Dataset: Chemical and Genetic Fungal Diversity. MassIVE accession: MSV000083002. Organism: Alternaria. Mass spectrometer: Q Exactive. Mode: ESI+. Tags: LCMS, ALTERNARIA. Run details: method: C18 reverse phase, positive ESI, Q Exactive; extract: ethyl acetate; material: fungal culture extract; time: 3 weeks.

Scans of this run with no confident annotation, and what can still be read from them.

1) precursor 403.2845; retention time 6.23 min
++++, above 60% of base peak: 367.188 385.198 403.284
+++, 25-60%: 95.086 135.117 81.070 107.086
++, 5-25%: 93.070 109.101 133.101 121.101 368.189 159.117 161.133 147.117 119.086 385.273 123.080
The ion is C25H39O4+.
Fragment ions: 403.284 = C25H39O4+ (precursor); 385.273 = C25H37O3+ (loss of H2O); 161.133 = C12H17+; 159.117 = C12H15+; 147.117 = C11H15+; 135.117 = C10H15+; 123.080 = C8H11O+; 119.086 = C9H11+; 109.101 = C8H13+; 107.086 = C8H11+; 95.086 = C7H11+; 93.070 = C7H9+; 81.070 = C6H9+

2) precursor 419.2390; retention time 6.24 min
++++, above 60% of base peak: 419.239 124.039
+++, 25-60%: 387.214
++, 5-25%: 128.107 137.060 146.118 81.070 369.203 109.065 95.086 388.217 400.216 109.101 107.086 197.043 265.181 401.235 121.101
By mass alone: 146.118 C7H16NO2+, 137.060 C8H9O2+, 128.107 C7H14NO+, 124.039 C6H6NO2+, 109.101 C8H13+, 109.065 C7H9O+, 107.086 C8H11+, 95.086 C7H11+, 81.070 C6H9+. No formula scored well. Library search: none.

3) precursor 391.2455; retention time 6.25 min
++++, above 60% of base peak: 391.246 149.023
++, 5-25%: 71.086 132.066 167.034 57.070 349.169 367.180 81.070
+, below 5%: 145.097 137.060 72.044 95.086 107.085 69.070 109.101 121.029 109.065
Best ion formula, uncertain: C21H36NaO5+.
Fragment ions: 391.246 = C21H36NaO5+ (precursor); 167.034 = C8H7O4+; 149.023 = C8H5O3+; 137.060 = C8H9O2+; 121.029 = C7H5O2+; 109.101 = C8H13+; 109.065 = C7H9O+; 107.085 = C8H11+; 95.086 = C7H11+; 81.070 = C6H9+; 71.086 = C5H11+; 69.070 = C5H9+; 57.070 = C4H9+

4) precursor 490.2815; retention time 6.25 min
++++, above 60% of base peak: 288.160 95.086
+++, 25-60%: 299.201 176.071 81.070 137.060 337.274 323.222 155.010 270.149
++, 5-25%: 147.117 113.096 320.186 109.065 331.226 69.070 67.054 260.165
Best ion formula, uncertain: C27H40NO7+. A better scan would help confirm this.
Fragment ions: 337.274 = C21H37O3+; 331.226 = C21H31O3+; 323.222 = C19H31O4+; 320.186 = C18H26NO4+; 299.201 = C20H27O2+; 288.160 = C17H22NO3+; 270.149 = C17H20NO2+; 260.165 = C16H22NO2+; 176.071 = C10H10NO2+; 147.117 = C11H15+; 137.060 = C8H9O2+; 113.096 = C7H13O+; 109.065 = C7H9O+; 95.086 = C7H11+; 81.070 = C6H9+; 69.070 = C5H9+; 67.054 = C5H7+

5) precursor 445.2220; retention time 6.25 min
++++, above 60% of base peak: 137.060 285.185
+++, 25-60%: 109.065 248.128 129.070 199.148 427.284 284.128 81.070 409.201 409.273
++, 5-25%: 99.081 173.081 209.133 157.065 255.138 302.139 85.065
The ion is C25H33O7+. A better scan would help confirm this.
Fragment ions: 409.201 = C25H29O5+ (loss of 2 H2O); 285.185 = C19H25O2+; 255.138 = C17H19O2+; 209.133 = C16H17+; 199.148 = C15H19+; 173.081 = C8H13O4+; 157.065 = C11H9O+; 137.060 = C8H9O2+; 129.070 = C10H9+; 109.065 = C7H9O+; 99.081 = C6H11O+; 85.065 = C5H9O+; 81.070 = C6H9+

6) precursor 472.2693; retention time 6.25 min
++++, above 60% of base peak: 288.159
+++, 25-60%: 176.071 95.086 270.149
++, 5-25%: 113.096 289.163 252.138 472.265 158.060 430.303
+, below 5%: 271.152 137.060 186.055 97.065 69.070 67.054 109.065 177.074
Best ion formula, uncertain: C27H38NO6+.
Fragment ions: 472.265 = C27H38NO6+ (precursor); 288.159 = C17H22NO3+; 270.149 = C17H20NO2+; 252.138 = C17H18NO+; 176.071 = C10H10NO2+; 158.060 = C10H8NO+; 113.096 = C7H13O+; 95.086 = C7H11+

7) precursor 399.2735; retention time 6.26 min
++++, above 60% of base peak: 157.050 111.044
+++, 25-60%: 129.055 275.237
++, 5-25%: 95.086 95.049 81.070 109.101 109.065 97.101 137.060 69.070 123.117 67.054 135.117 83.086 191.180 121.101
Likely formula C22H38O6 ([M+H]+, ion C22H39O6+).
Fragment ions: 275.237 = C19H31O+; 191.180 = C14H23+; 157.050 = C7H9O4+; 137.060 = C8H9O2+; 135.117 = C10H15+; 129.055 = C6H9O3+; 123.117 = C9H15+; 111.044 = C6H7O2+; 109.101 = C8H13+; 109.065 = C7H9O+; 97.101 = C7H13+; 95.086 = C7H11+; 95.049 = C6H7O+; 83.086 = C6H11+; 81.070 = C6H9+; 69.070 = C5H9+; 67.054 = C5H7+

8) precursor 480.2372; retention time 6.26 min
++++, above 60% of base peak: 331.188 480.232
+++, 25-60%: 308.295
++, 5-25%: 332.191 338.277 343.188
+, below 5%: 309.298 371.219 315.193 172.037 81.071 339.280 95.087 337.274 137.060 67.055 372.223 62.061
Tentative formulas, best first: C21H39NO9P+, score 0.09. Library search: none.
